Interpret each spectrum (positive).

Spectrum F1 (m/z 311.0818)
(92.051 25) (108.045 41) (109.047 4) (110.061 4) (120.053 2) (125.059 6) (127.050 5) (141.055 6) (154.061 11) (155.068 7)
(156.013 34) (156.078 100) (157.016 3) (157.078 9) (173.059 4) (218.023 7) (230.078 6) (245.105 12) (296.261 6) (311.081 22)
[M+H]+ of C12H14N4O4S, probably Sulfadimethoxine, COc1cc(NS(=O)(=O)c2ccc(N)cc2)nc(OC)n1. Class: Benzene and substituted derivatives. Estimated probability 0.78. It comes off at 4.4 min.
Chance of each structure for C12H14N4O4S [M+H]+: Sulfadimethoxine, COc1cc(NS(=O)(=O)c2ccc(N)cc2)nc(OC)n1 (78%); sulphamoprine, COc1cc(OC)nc(NS(=O)(=O)c2ccc(N)cc2)n1 (9%); Sulfadoxine, COc1ncnc(NS(=O)(=O)c2ccc(N)cc2)c1OC (5%); something else (8%)
Peak formulas, by exact mass: 311.081 C12H15N4O4S+ (precursor); 245.105 C12H13N4O2+ (H2O2S lost); 218.023 C6H8N3O4S+ (piece *S(=O)(=O)Nc1cc(OC)nc(OC)n1); 156.078 C6H10N3O2+ (piece *Nc1cc(OC)nc(OC)n1); 156.013 C6H6NO2S+ (piece *S(=O)(=O)c1ccc(N)cc1); 154.061 C6H8N3O2+ (piece *Nc1cc(OC)nc(OC)n1); 141.055 C7H9O3+ (C5H6N4OS lost); 127.050 C5H7N2O2+ (C7H8N2O2S lost); 110.061 C6H8NO+; 108.045 C6H6NO+; 92.051 C6H6N+ (piece *c1ccc(N)cc1)

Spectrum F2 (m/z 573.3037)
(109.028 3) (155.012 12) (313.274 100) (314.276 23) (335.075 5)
Probably LPI 16:0, C25H49O12P, as [M+H]+. Estimated probability 0.89. It comes off at 6.7 min.
Peak formulas, by exact mass: 335.075 C9H20O11P+; 313.274 C19H37O3+; 155.012 C3H8O5P+

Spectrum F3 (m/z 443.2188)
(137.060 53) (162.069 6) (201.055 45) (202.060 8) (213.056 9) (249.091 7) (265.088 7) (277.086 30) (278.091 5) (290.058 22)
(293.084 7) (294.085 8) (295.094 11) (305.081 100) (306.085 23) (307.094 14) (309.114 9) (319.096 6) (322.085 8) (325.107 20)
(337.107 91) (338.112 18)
Best ion formula, uncertain: C24H31N2O6+. Some main peaks are unassigned, so the spectrum may be mixed. It comes off at 3.8 min.

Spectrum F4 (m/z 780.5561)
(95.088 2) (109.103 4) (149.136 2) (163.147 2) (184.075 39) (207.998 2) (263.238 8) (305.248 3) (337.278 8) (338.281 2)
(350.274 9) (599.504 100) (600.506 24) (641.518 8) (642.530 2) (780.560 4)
Likely formula C44H78NO8P ([M+H]+, ion C44H79NO8P+). Class: Glycerophospholipids. Estimated probability 0.88. It comes off at 7.3 min.
Chance of each structure for C44H78NO8P [M+H]+: PE-NMe(18:2(9Z,12Z)/20:3(5Z,8Z,11Z)), CCCCCC=CCC=CCCCCCCCC(=O)OCC(COP(=O)(O)OCCNC)OC(=O)CCCC=CCC=CCC=CCCCCCCCC (23%); PE-NMe(20:3(8Z,11Z,14Z)/18:2(9Z,12Z)), CCCCCC=CCC=CCC=CCCCCCCC(=O)OCC(COP(=O)(O)OCCNC)OC(=O)CCCCCCCC=CCC=CCCCCC (16%); something else (61%)
Peak formulas, by exact mass: 780.560 C44H79NO8P+ (precursor); 599.504 C39H67O4+ (C5H12NO4P lost); 263.238 C18H31O+; 184.075 C5H15NO4P+

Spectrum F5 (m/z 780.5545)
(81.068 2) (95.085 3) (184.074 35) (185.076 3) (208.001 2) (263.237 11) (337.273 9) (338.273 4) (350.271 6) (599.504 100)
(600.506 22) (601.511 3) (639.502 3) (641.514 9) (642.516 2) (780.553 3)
Likely formula C44H78NO8P ([M+H]+, ion C44H79NO8P+). Estimated probability 0.88. It comes off at 7.3 min.
Chance of each structure for C44H78NO8P [M+H]+: PE-NMe(18:2(9Z,12Z)/20:3(5Z,8Z,11Z)), CCCCCC=CCC=CCCCCCCCC(=O)OCC(COP(=O)(O)OCCNC)OC(=O)CCCC=CCC=CCC=CCCCCCCCC (23%); PE-NMe(20:3(8Z,11Z,14Z)/18:2(9Z,12Z)), CCCCCC=CCC=CCC=CCCCCCCC(=O)OCC(COP(=O)(O)OCCNC)OC(=O)CCCCCCCC=CCC=CCCCCC (16%); something else (61%)
Peak formulas, by exact mass: 780.553 C44H79NO8P+ (precursor); 599.504 C39H67O4+ (C5H12NO4P lost); 350.271 C21H36NO3+; 337.273 C21H37O3+; 263.237 C18H31O+; 184.074 C5H15NO4P+

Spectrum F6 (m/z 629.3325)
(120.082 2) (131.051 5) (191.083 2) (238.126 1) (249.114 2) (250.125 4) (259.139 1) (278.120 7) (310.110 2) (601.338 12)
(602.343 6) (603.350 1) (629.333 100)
Losses from the precursor: CO to 601.338. Low-mass fragments fit 120.082 C8H10N+. No confident formula. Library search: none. It comes off at 4.9 min.

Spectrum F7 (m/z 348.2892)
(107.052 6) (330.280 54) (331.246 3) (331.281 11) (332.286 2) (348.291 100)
Losses from the precursor: H2O to 330.280. Ranked ion formulas (unconfirmed): C22H38NO2+, score 0.84. The first would be C22H37NO2 as [M+H]+. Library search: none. It comes off at 5.4 min.

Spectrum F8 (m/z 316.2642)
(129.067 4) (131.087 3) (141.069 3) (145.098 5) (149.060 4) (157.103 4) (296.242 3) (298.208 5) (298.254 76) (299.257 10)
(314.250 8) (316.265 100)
Losses from the precursor: H2O to 298.254. Ranked ion formulas (unconfirmed): C21H34NO+, score 0.95. The first would be C21H33NO as [M+H]+. If C21H34NO+: assigned ions: 298.254 C21H32N+, 131.087 C10H11+. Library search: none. It comes off at 5.7 min.

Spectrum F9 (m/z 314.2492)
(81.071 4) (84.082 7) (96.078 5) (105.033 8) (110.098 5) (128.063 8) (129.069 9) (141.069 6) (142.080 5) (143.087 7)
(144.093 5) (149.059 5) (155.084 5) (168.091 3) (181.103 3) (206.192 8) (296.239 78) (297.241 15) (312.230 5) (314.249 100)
Likely formula C21H31NO ([M+H]+, ion C21H32NO+). Estimated probability 0.89. It comes off at 5.7 min.
Chance of each structure for C21H31NO [M+H]+: 1-cyclohexyl-5-(diethylamino)-1-phenylpent-3-yn-1-ol, CCN(CC)CC#CCC(O)(c1ccccc1)C1CCCCC1 (13%); something else (87%)
Peak formulas, by exact mass: 314.249 C21H32NO+ (precursor); 296.239 C21H30N+ (H2O lost); 206.192 C14H24N+ (C7H8O lost); 143.087 C11H11+ (C10H21NO lost); 141.069 C11H9+ (C10H23NO lost); 128.063 C10H8+•; 110.098 C7H12N+; 105.033 C7H5O+; 84.082 C5H10N+; 81.071 C6H9+

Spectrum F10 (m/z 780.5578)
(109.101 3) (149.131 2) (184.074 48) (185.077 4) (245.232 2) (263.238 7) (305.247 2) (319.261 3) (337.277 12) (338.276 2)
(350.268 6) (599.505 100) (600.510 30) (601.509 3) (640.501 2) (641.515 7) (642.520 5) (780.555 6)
Likely formula C44H78NO8P ([M+H]+, ion C44H79NO8P+). Estimated probability 0.88. It comes off at 7.5 min.
Chance of each structure for C44H78NO8P [M+H]+: PE-NMe(18:2(9Z,12Z)/20:3(5Z,8Z,11Z)), CCCCCC=CCC=CCCCCCCCC(=O)OCC(COP(=O)(O)OCCNC)OC(=O)CCCC=CCC=CCC=CCCCCCCCC (23%); PE-NMe(20:3(8Z,11Z,14Z)/18:2(9Z,12Z)), CCCCCC=CCC=CCC=CCCCCCCC(=O)OCC(COP(=O)(O)OCCNC)OC(=O)CCCCCCCC=CCC=CCCCCC (16%); something else (61%)
Peak formulas, by exact mass: 780.555 C44H79NO8P+ (precursor); 642.520 C37H73NO5P+ (C7H6O3 lost); 599.505 C39H67O4+ (C5H12NO4P lost); 350.268 C21H36NO3+; 337.277 C21H37O3+; 263.238 C18H31O+; 184.074 C5H15NO4P+

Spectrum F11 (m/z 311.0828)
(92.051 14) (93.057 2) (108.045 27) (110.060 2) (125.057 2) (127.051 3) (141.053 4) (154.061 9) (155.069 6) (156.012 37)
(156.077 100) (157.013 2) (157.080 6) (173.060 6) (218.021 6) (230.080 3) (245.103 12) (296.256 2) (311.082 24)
[M+H]+ of C12H14N4O4S, probably Sulfadimethoxine, COc1cc(NS(=O)(=O)c2ccc(N)cc2)nc(OC)n1. Class: Benzene and substituted derivatives. Estimated probability 0.79. It comes off at 4.3 min.
Chance of each structure for C12H14N4O4S [M+H]+: Sulfadimethoxine, COc1cc(NS(=O)(=O)c2ccc(N)cc2)nc(OC)n1 (79%); sulphamoprine, COc1cc(OC)nc(NS(=O)(=O)c2ccc(N)cc2)n1 (9%); Sulfadoxine, COc1ncnc(NS(=O)(=O)c2ccc(N)cc2)c1OC (5%); something else (7%)
Peak formulas, by exact mass: 311.082 C12H15N4O4S+ (precursor); 245.103 C12H13N4O2+ (H2O2S lost); 156.077 C6H10N3O2+ (piece *Nc1cc(OC)nc(OC)n1); 156.012 C6H6NO2S+ (piece *S(=O)(=O)c1ccc(N)cc1); 154.061 C6H8N3O2+ (piece *Nc1cc(OC)nc(OC)n1); 108.045 C6H6NO+; 92.051 C6H6N+ (piece *c1ccc(N)cc1)

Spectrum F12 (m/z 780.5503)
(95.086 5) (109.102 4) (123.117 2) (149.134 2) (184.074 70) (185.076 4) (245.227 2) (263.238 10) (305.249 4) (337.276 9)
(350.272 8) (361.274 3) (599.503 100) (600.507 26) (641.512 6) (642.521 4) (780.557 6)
Likely formula C44H78NO8P ([M+H]+, ion C44H79NO8P+). Class: Glycerophospholipids. Estimated probability 0.88. It comes off at 7.9 min.
Chance of each structure for C44H78NO8P [M+H]+: PE-NMe(18:2(9Z,12Z)/20:3(5Z,8Z,11Z)), CCCCCC=CCC=CCCCCCCCC(=O)OCC(COP(=O)(O)OCCNC)OC(=O)CCCC=CCC=CCC=CCCCCCCCC (23%); PE-NMe(20:3(8Z,11Z,14Z)/18:2(9Z,12Z)), CCCCCC=CCC=CCC=CCCCCCCC(=O)OCC(COP(=O)(O)OCCNC)OC(=O)CCCCCCCC=CCC=CCCCCC (16%); something else (61%)
Peak formulas, by exact mass: 780.557 C44H79NO8P+ (precursor); 642.521 C37H73NO5P+ (C7H6O3 lost); 599.503 C39H67O4+ (C5H12NO4P lost); 350.272 C21H36NO3+; 337.276 C21H37O3+; 305.249 C20H33O2+; 263.238 C18H31O+; 184.074 C5H15NO4P+; 109.102 C8H13+; 95.086 C7H11+

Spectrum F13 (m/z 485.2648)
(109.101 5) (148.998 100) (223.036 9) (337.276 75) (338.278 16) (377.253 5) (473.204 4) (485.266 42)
[M+Na]+ of C23H43O7P; a weak lead is CCCCCC=CCC=CCCCCCCCC(=O)OCC(O)COP(=O)(O)OCC or something close to it. Class: Glycerophospholipids. Estimated probability 0.52. It comes off at 7.4 min.
Chance of each structure for C23H43O7P [M+Na]+: CCCCCC=CCC=CCCCCCCCC(=O)OCC(O)COP(=O)(O)OCC (35%); CCCCCC=CCC=CCCCCCCCC(=O)OCC(O)COP(=O)(OC)OC (in silico) (7%); something else (58%)
Peak formulas, by exact mass: 485.266 C23H43NaO7P+ (precursor); 337.276 C21H37O3+ (C2H6NaO4P lost); 223.036 C5H13NaO6P+; 148.998 C2H7NaO4P+; 109.101 C8H13+

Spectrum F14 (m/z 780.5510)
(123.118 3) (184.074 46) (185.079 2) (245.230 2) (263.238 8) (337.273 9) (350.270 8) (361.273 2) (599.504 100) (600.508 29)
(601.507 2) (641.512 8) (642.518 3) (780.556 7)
Likely formula C44H78NO8P ([M+H]+, ion C44H79NO8P+). Class: Glycerophospholipids. Estimated probability 0.88. It comes off at 8.0 min.
Chance of each structure for C44H78NO8P [M+H]+: PE-NMe(18:2(9Z,12Z)/20:3(5Z,8Z,11Z)), CCCCCC=CCC=CCCCCCCCC(=O)OCC(COP(=O)(O)OCCNC)OC(=O)CCCC=CCC=CCC=CCCCCCCCC (23%); PE-NMe(20:3(8Z,11Z,14Z)/18:2(9Z,12Z)), CCCCCC=CCC=CCC=CCCCCCCC(=O)OCC(COP(=O)(O)OCCNC)OC(=O)CCCCCCCC=CCC=CCCCCC (16%); something else (61%)
Peak formulas, by exact mass: 780.556 C44H79NO8P+ (precursor); 599.504 C39H67O4+ (C5H12NO4P lost); 350.270 C21H36NO3+; 337.273 C21H37O3+; 263.238 C18H31O+; 184.074 C5H15NO4P+

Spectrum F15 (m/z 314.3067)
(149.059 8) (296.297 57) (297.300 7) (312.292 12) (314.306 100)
Likely formula C19H39NO2 ([M+H]+, ion C19H40NO2+). Estimated probability 0.90. It comes off at 5.0 min.
Peak formulas, by exact mass: 314.306 C19H40NO2+ (precursor); 296.297 C19H38NO+ (H2O lost)

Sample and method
Source given for the study: food metagenome
Acquired on: maXis
Study design: Untargeted LC-MS/MS metabolomics of a wide range of fruit, vegetable and other plant foods extracted with ethanol, as part of the Global FoodOmics project. Runs are single food items, with solvent blanks and standard mixes; no treatment comparison is intended.
Preparation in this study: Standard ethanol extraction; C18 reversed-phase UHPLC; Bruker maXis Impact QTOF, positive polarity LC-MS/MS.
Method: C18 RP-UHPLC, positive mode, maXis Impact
Material: taro root
Extract: ethanol
Project: GFOP - Food - Plate20 fruit/veg
Tags: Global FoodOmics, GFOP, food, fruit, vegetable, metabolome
